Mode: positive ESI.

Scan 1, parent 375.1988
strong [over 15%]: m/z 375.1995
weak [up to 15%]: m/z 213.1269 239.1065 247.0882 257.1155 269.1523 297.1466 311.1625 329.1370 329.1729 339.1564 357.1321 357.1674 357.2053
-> Probably not a sample metabolite as such: calcium adduct ion, CaC16H35N2O3S+. Estimated probability 0.67. tR 5.6 min.

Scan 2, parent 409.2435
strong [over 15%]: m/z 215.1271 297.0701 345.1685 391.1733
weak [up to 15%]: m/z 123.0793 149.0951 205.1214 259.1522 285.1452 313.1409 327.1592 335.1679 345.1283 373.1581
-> Candidate ion formulas, none certain: C19H37O9+ (40% of fragment height). Low-mass fragments fit 149.0951 C10H13O+. tR 5.6 min.

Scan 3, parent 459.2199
strong [over 15%]: m/z 89.0593 [C4H9O2+] 133.0854 [C6H13O3+] 295.1715 297.1870 305.1561 [C12H26NaO7+] 459.2152 [precursor]
weak [up to 15%]: m/z 107.0854 [C8H11+] 127.0209 145.0312 173.0622 296.1812 399.0394 423.0836 441.1889
-> Tentative composition C20H36NaO10+. Another ion of the same compound would help confirm this. Estimated probability 0.54. tR 5.6 min.

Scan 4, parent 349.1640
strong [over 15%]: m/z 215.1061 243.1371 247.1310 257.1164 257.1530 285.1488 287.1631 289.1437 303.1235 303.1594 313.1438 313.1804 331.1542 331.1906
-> Composition C19H25O6+; not identified further. A better scan would help confirm this. tR 5.7 min.

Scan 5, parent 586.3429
strong [over 15%]: m/z 87.0441 [C4H7O2+] 89.0592 [C4H9O2+] 133.0854 [C6H13O3+] 177.1111 [C8H17O4+] 230.1384 [C11H20NO4+] 536.3176 554.3267
weak [up to 15%]: m/z 109.0647 [C7H9O+] 123.0806 [C8H11O+] 139.0757 199.0966 394.2587 550.3488 568.3593
-> Tentative composition C26H52NO13+. Estimated probability 0.78. tR 5.7 min.

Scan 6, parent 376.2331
strong [over 15%]: m/z 89.0591 [C4H9O2+] 121.0642 [C8H9O+] 133.0854 [C6H13O3+] 165.0903 [C10H13O2+] 209.1164 358.1996
weak [up to 15%]: m/z 139.0744 [C8H11O2+] 147.0798 [C10H11O+] 177.1113 [C8H17O4+] 302.1373 312.1593 330.1731 358.1708 359.2058
-> [M+NH4]+ of C18H30O7, probably OCCOCCOCCOCCOCCOCCOc1ccccc1. Likely class: Phenol ethers. Estimated probability 0.75. tR 5.9 min.
Possible structures for C18H30O7 [M+NH4]+ (probability): OCCOCCOCCOCCOCCOCCOc1ccccc1 75%; none of these 25%

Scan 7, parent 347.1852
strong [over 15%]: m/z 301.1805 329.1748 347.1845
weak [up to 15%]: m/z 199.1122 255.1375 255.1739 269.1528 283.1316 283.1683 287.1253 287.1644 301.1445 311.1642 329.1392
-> Likely formula C20H26O5 ([M+H]+, ion C20H27O5+). tR 6.0 min.

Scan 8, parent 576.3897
strong [over 15%]: m/z 166.1222 [C10H16NO+] 558.3776 [C33H52NO6+]
weak [up to 15%]: m/z 62.0414 114.0543 [C5H8NO2+] 132.0649 [C5H10NO3+] 490.3147 [C28H44NO6+] 540.3680
-> Tentative composition C33H54NO7+. Estimated probability 0.76. tR 6.0 min.

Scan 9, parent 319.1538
strong [over 15%]: m/z 273.1468 [C17H21O3+] 301.1442 319.1523 [precursor]
weak [up to 15%]: m/z 231.1363 [C15H19O2+] 241.1213 [C16H17O2+] 245.1521 [C16H21O2+] 255.1372 [C17H19O2+] 257.1531 [C17H21O2+] 259.1308 [C16H19O3+] 273.1841 283.1309 [C18H19O3+] 283.1688 301.1140 301.1799
-> Likely formula C18H22O5 ([M+H]+, ion C18H23O5+). Estimated probability 0.86. tR 6.1 min.

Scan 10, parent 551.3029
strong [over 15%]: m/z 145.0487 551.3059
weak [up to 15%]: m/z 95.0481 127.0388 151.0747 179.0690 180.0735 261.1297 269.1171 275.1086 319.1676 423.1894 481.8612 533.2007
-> Low-mass fragments fit 151.0747 C9H11O2+, 145.0487 C6H9O4+, 127.0388 C6H7O3+. tR 6.1 min.

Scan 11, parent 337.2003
strong [over 15%]: m/z 151.0748 [C9H11O2+] 235.1321 [C14H19O3+] 337.2000 [precursor]
weak [up to 15%]: m/z 97.0278 [C5H5O2+] 129.0541 [C6H9O3+] 189.1266 [C13H17O+] 191.1423 [C13H19O+] 207.1373 [C13H19O2+] 249.1097 277.1540 287.1626 [C18H23O3+] 305.1477 305.1747 319.1898 [C19H27O4+]
-> Likely formula C19H28O5 ([M+H]+, ion C19H29O5+). Estimated probability 0.75. tR 6.3 min.

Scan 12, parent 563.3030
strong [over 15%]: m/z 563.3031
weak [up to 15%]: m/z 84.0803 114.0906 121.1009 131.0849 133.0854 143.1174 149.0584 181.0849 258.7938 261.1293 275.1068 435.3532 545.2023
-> Candidate ion formulas, none certain: C23H43N6O10+ (77% of fragment height). Low-mass fragments fit 143.1174 C7H15N2O+, 121.1009 C9H13+, 114.0906 C6H12NO+, 84.0803 C5H10N+. Commonly read as 84.0803 (lysine or pipecolate immonium), though other structures fit. tR 6.6 min.

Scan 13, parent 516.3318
strong [over 15%]: m/z 266.1736 [C15H24NO3+] 498.3186 [C30H44NO5+] 516.3278 [precursor]
weak [up to 15%]: m/z 416.2780 [C25H38NO4+]
-> Likely formula C30H45NO6 ([M+H]+, ion C30H46NO6+). Estimated probability 0.89. tR 6.7 min.

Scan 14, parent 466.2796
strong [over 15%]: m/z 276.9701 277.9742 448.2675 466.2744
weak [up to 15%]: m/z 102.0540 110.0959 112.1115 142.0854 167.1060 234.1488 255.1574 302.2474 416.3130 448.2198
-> Losses from the precursor: H2O to 448.2675. Low-mass fragments fit 167.1060 C10H15O2+, 142.0854 C7H12NO2+, 112.1115 C7H14N+, 110.0959 C7H12N+, 102.0540 C4H8NO2+. tR 6.7 min.

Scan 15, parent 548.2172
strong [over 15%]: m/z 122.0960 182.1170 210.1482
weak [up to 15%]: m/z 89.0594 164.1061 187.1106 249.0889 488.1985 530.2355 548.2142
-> Candidate ion formulas, none certain: C33H30N3O5+ (60% of fragment height). Low-mass fragments fit 122.0960 C8H12N+. tR 6.7 min.

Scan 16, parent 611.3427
strong [over 15%]: m/z 150.0908 [C9H12NO+] 168.1012 [C9H14NO2+] 275.1741 [C16H23N2O2+] 293.1848 [C16H25N2O3+]
weak [up to 15%]: m/z 108.0806 233.1656 275.1095 575.2673
-> Likely formula C33H46N4O7 ([M+H]+, ion C33H47N4O7+). Likely class: Tetrapyrroles and derivatives. A better scan would help confirm this. Estimated probability 0.83. tR 6.8 min.

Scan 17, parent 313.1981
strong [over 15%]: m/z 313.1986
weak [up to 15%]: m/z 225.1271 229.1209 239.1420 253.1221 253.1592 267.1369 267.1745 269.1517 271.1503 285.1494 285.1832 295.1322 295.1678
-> Composition C15H30NaO5+; not identified further. Another ion of the same compound would help confirm this. tR 6.8 min.

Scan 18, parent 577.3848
strong [over 15%]: m/z 559.3720 [C32H51N2O6+] 577.3824 [precursor]
weak [up to 15%]: m/z 170.1534 [C10H20NO+] 437.2993 [C24H41N2O5+] 438.3026 461.3357 [C27H45N2O4+] 541.3624 [C32H49N2O5+] 560.3749
-> Tentative composition C32H53N2O7+. Estimated probability 0.66. tR 6.8 min.

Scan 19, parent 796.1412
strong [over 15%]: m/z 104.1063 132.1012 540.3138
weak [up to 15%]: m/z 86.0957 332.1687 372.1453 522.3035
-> Low-mass fragments fit 132.1012 C6H14NO2+, 104.1063 C5H14NO+. Commonly read as 104.1063 (choline), though other structures fit. tR 6.9 min.

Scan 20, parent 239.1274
strong [over 15%]: m/z 89.0591 [C4H9O2+] 239.1280 [precursor]
weak [up to 15%]: m/z 133.0853 [C6H13O3+] 137.0954 [C9H13O+] 165.0902 [C10H13O2+] 179.1058 [C11H15O2+] 193.1217 [C12H17O2+] 197.1171 [C11H17O3+] 197.1329 207.1008 [C12H15O3+] 211.1111 211.1476 221.1150 221.1525
-> Likely formula C13H18O4 ([M+H]+, ion C13H19O4+). Estimated probability 0.90. tR 6.9 min.

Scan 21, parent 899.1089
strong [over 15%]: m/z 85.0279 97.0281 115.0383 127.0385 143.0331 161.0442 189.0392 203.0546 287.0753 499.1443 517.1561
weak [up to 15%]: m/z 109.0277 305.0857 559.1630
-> Low-mass fragments fit 143.0331 C6H7O4+, 127.0385 C6H7O3+, 115.0383 C5H7O3+, 109.0277 C6H5O2+, 97.0281 C5H5O2+, 85.0279 C4H5O2+. tR 7.0 min.

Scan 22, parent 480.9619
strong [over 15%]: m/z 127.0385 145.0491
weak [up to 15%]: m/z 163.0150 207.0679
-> Low-mass fragments fit 145.0491 C6H9O4+, 127.0385 C6H7O3+. tR 7.0 min.

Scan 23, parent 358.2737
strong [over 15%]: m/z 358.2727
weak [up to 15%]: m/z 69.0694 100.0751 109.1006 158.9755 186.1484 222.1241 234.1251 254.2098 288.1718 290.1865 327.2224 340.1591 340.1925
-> Tentative composition C23H36NO2+. A better scan would help confirm this. tR 7.0 min.

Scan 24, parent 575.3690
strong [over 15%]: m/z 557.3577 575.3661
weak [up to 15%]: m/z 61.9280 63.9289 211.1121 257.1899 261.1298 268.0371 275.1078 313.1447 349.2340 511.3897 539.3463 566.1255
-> Tentative composition C32H51N2O7+. A better scan would help confirm this. tR 7.1 min.

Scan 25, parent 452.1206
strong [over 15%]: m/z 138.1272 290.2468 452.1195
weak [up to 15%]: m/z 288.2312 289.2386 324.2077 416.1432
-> Losses from the precursor: HCl to 416.1432. Low-mass fragments fit 138.1272 C9H16N+. tR 7.1 min.

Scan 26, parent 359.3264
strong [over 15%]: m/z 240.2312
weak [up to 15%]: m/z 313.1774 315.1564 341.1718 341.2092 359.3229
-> Candidate ion formulas, none certain: C20H43N2O3+ (34% of fragment height). tR 7.1 min.

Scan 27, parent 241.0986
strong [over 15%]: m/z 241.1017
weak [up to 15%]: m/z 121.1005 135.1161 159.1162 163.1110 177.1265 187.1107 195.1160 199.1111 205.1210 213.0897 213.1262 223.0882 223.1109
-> Losses from the precursor: H2O to 223.0882, HCl to 205.1210. Low-mass fragments fit 163.1110 C11H15O+, 159.1162 C12H15+, 135.1161 C10H15+, 121.1005 C9H13+. tR 7.1 min.

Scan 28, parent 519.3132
strong [over 15%]: m/z 447.2910 [C21H44NaO8+] 519.3121 [precursor]
weak [up to 15%]: m/z 448.2944
-> Likely formula C24H48O10 ([M+Na]+, ion C24H48NaO10+). Estimated probability 0.76. tR 7.2 min.
Possible structures for C24H48O10 [M+Na]+ (probability): CCCCCCCOCCOCCOCCOCCOCCOCCOCCOCCC(=O)O 49%; none of these 51%

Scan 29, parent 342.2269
strong [over 15%]: m/z 85.0278 [C4H5O2+] 95.0852 [C7H11+] 109.1008 [C8H13+] 125.0958 [C8H13O+] 175.1476 [C13H19+] 182.1163 [C10H16NO2+] 189.1113 [C9H17O4+] 193.1581 [C13H21O+] 249.1846 [C16H25O2+] 282.1148 296.1678 324.1263 324.1624 324.1996
-> Tentative composition C18H32NO5+. A better scan would help confirm this. Estimated probability 0.81. tR 7.3 min.

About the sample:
Source given for the study: environmental samples
Acquired on: LTQ Orbitrap Elite
Sample: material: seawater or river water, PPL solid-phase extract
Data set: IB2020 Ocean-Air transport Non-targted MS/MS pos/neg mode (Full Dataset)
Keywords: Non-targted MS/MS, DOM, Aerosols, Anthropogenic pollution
